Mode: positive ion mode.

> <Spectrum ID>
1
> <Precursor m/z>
484.2678
81.0725 [72]
88.0414 [72] "C3H6NO2+"
98.9835 [86] "H4O4P+"
155.0113 [111] "C3H8O5P+"
181.0833 [70]
195.0996 [81]
237.1098 [84]
299.2594 [999] "C18H35O3+"
300.2603 [142]
312.2500 [121]
Call: Likely the lipid LPS 15:0 (C21H42NO9P, [M+H]+). Confidence 0.71. tR 358 s.

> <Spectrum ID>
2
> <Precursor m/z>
293.2120
91.0554 [76] "C7H7+"
123.0424 [65]
123.0818 [54] "C8H11O+"
139.0052 [52]
157.0170 [50]
165.1284 [102] "C11H17O+"
175.0275 [58]
179.0670 [83]
237.1080 [104]
293.2118 [999] "C18H29O3+ (precursor)"
Call: Ion formula probably C18H29O3+. This scan alone may not settle the call. Confidence 0.88. tR 360 s.

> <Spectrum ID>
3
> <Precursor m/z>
469.3313
159.1173 [167] "C12H15+"
173.1313 [188]
175.1500 [181] "C13H19+"
187.1491 [351] "C14H19+"
191.1806 [332] "C14H23+"
219.1386 [212] "C14H19O2+"
233.1525 [183]
297.2457 [173] "C18H33O3+"
299.2603 [999] "C18H35O3+"
300.2597 [160]
Call: The ion is C30H45O4+. This scan alone may not settle the call. Confidence 0.92. tR 374 s.

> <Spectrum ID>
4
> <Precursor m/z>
555.2900
123.0436 [92]
137.0582 [76] "C6H10NaO2+"
181.0868 [104]
195.1007 [56] "C9H16NaO3+"
423.2632 [67]
467.2453 [52]
511.3106 [56] "C29H44NaO6+ (loss of CO2)"
553.2446 [60]
553.3457 [68]
555.2968 [999] "C30H44NaO8+ (precursor)"
Call: Ion formula probably C30H44NaO8+. This scan alone may not settle the call. Confidence 0.71. tR 376 s.

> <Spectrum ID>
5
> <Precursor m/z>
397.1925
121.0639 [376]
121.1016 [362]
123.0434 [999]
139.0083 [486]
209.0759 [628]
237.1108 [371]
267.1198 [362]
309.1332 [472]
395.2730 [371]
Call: Ion formula probably C17H30N2NaO7+. This scan alone may not settle the call. Confidence 0.70. tR 381 s.
Structure candidates for C17H30N2O7 [M+Na]+, most likely first: trospectomycin, CCCCC1CC(=O)C2(O)OC3C(NC)C(O)C(NC)C(O)C3OC2O1: 0.32 | none of these: 0.68

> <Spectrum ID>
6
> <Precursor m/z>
425.2146
121.1023 [559] "C9H13+"
135.1165 [579]
145.1029 [572] "C11H13+"
179.0677 [513] "C8H12NaO3+"
181.0831 [708] "C8H14NaO3+"
189.1281 [721]
203.1434 [999]
217.1586 [758]
237.1110 [794]
295.1519 [903] "C14H24NaO5+"
Call: Ion formula probably C20H34NaO8+. This scan alone may not settle the call. Confidence 0.77. tR 383 s.

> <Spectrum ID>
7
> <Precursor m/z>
457.3333
119.0866 [338] "C9H11+"
121.1019 [302] "C9H13+"
145.1032 [336] "C11H13+"
159.1180 [329] "C12H15+"
173.1335 [573] "C13H17+"
175.1492 [437] "C13H19+"
177.1656 [292] "C13H21+"
187.1484 [999] "C14H19+"
189.1625 [469]
233.1534 [405] "C15H21O2+"
Call: Ion C29H45O4+, likely [M+H]+ of C29H44O4; structure open. Confidence 0.72. tR 384 s.
Structure candidates for C29H44O4 [M+H]+, most likely first: 30-Norhederagenin, C=C1CCC2(C(=O)O)CCC3(C)C(=CCC4C5(C)CCC(O)C(C)(CO)C5CCC43C)C2C1: 0.18 | none of these: 0.82

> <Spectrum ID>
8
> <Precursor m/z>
427.3211
119.0848 [65] "C9H11+"
135.1174 [24] "C10H15+"
147.1183 [40] "C11H15+"
159.1190 [53] "C12H15+"
189.1281 [33] "C13H17O+"
195.0987 [30]
201.1639 [26] "C15H21+"
203.1430 [133] "C14H19O+"
217.1590 [137] "C15H21O+"
427.3217 [999] "C28H43O3+ (precursor)"
Call: Ion C28H43O3+, likely [M+H]+ of C28H42O3; structure open. Confidence 0.87. tR 385 s.

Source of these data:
Source: Rhinoceros unicornis
Instrument: maXis
Study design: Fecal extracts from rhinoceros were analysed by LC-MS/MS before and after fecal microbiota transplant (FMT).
This injection: material: feces; extract: methanol; method: maXis C18 UHPLC positive
Data set: SD Zoo - Rhino FMT - Maxis
MassIVE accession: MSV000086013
